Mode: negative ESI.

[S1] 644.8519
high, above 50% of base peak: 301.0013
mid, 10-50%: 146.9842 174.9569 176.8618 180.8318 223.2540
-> Reads as inorganic or metal-containing ion. This scan alone may not settle the call. Elutes at 11.9 min. Collision energy 40.

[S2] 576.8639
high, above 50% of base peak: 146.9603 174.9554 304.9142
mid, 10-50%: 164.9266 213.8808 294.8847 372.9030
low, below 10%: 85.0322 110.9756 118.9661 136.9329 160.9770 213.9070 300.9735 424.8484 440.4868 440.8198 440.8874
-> Reads as inorganic or metal-containing ion. Elutes at 11.9 min. Collision energy 40.

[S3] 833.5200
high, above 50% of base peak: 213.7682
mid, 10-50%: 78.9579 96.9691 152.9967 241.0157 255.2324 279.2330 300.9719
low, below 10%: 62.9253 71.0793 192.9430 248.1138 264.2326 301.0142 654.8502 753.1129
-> Ion formula C43H78O13P-; adduct and structure open. This scan alone may not settle the call. Elutes at 11.9 min. Collision energy 40.

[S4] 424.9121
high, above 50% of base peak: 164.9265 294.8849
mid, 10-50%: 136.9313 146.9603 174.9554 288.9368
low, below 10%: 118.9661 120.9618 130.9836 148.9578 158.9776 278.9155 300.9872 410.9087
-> Reads as inorganic or metal-containing ion. The spectrum may be mixed. Elutes at 11.9 min. Collision energy 40.

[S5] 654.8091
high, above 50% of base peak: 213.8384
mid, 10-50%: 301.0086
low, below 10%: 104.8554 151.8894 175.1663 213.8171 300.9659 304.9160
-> Reads as inorganic or metal-containing ion. Elutes at 11.9 min. Collision energy 40.

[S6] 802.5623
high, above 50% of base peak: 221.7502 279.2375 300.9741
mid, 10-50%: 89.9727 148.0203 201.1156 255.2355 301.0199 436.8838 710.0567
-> Best ion formula, uncertain: C43H81NO10P-. Much of the strong signal is not assigned to this ion. Elutes at 11.9 min. Collision energy 40.

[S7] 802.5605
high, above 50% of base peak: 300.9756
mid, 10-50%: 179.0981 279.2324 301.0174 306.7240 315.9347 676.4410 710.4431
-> Best ion formula, uncertain: C43H81NO10P-. Elutes at 11.9 min. Collision energy 40.

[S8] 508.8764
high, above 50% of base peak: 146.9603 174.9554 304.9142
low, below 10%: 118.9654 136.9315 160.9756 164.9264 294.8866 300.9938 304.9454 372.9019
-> Reads as inorganic or metal-containing ion. Elutes at 11.9 min. Collision energy 40.

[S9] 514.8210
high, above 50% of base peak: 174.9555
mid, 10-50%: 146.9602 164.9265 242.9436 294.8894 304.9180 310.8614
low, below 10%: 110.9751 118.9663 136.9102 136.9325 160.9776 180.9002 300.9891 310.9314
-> Reads as inorganic or metal-containing ion. The spectrum may be mixed. Elutes at 11.9 min. Collision energy 40.

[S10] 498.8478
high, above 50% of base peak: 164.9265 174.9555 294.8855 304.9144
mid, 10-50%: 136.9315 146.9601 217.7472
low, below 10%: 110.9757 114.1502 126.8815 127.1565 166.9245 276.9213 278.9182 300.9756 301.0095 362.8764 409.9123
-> Reads as inorganic or metal-containing ion. Elutes at 11.9 min. Collision energy 40.

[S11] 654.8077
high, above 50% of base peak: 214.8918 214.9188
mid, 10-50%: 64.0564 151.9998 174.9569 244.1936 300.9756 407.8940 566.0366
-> Reads as inorganic or metal-containing ion. Elutes at 11.9 min. Collision energy 40.

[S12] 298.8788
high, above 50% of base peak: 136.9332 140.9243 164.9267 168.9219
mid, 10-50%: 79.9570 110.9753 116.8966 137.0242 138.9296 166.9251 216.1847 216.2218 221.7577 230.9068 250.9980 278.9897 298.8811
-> Reads as inorganic or metal-containing ion. Elutes at 11.9 min. Collision energy 40.

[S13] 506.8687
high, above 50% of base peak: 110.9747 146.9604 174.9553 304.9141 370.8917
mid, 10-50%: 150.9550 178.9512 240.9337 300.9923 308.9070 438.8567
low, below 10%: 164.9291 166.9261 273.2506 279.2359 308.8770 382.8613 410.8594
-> Reads as inorganic or metal-containing ion. Elutes at 11.9 min. Collision energy 40.

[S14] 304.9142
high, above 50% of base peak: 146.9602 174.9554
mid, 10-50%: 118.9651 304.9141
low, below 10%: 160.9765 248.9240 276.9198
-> Reads as inorganic or metal-containing ion. Elutes at 11.9 min. Collision energy 40.

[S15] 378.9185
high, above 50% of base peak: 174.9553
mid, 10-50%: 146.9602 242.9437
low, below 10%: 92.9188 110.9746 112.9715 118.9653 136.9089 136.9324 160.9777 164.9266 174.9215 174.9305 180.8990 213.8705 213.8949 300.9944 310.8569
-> Reads as inorganic or metal-containing ion. Elutes at 11.9 min. Collision energy 40.

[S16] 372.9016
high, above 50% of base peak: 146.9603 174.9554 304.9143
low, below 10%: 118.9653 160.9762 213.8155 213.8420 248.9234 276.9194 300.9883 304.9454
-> Reads as inorganic or metal-containing ion. Elutes at 11.9 min. Collision energy 40.

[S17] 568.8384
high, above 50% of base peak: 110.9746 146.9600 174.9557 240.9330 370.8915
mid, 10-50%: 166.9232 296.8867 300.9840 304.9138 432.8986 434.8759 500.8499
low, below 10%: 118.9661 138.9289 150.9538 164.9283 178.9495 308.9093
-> Reads as inorganic or metal-containing ion. Elutes at 11.9 min. Collision energy 40.

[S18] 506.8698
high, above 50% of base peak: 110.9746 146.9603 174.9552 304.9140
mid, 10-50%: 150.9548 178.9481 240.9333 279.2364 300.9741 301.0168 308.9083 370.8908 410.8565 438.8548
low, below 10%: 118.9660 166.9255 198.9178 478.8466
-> Reads as inorganic or metal-containing ion. Elutes at 11.9 min. Collision energy 40.

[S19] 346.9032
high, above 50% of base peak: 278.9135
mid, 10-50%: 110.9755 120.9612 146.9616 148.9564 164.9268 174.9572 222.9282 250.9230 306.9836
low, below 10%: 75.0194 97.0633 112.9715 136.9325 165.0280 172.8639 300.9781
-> Reads as inorganic or metal-containing ion. Elutes at 11.9 min. Collision energy 40.

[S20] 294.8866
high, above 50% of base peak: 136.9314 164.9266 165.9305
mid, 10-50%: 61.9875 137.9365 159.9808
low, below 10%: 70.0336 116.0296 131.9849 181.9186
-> Reads as inorganic or metal-containing ion. Elutes at 11.9 min. Collision energy 40.

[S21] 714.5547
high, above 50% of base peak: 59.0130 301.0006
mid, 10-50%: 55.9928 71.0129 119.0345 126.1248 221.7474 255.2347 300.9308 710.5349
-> Ion formula C40H76NO9-; adduct and structure open. This scan alone may not settle the call. Elutes at 11.9 min. Collision energy 40.

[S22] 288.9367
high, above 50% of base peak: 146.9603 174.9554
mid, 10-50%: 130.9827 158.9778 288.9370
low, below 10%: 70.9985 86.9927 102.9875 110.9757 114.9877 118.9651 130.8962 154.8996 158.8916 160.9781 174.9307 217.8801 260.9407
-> Reads as inorganic or metal-containing ion. Elutes at 11.9 min. Collision energy 40.

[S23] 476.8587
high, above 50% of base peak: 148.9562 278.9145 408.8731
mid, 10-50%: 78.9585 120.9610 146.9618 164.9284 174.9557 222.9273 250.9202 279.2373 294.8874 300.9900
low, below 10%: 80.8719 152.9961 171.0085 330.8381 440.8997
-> Reads as inorganic or metal-containing ion. Elutes at 11.9 min. Collision energy 40.

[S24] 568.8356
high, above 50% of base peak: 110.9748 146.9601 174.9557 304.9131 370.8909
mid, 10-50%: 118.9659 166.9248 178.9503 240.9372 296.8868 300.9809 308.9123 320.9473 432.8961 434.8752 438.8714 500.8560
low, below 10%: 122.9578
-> Reads as inorganic or metal-containing ion. Elutes at 11.9 min. Collision energy 40.

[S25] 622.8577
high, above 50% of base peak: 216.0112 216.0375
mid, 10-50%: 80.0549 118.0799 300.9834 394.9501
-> Reads as inorganic or metal-containing ion. This scan alone may not settle the call. The spectrum may be mixed. Elutes at 11.9 min. Collision energy 40.

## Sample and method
Organism or sample type: Triticum aestivum
Acquired on: Thermo Q Exactive HF-X Orbitrap
Extract: 80% methanol
Method: negative polarity, C18
Strain: Zhoumai 22
Material: grain
Sample: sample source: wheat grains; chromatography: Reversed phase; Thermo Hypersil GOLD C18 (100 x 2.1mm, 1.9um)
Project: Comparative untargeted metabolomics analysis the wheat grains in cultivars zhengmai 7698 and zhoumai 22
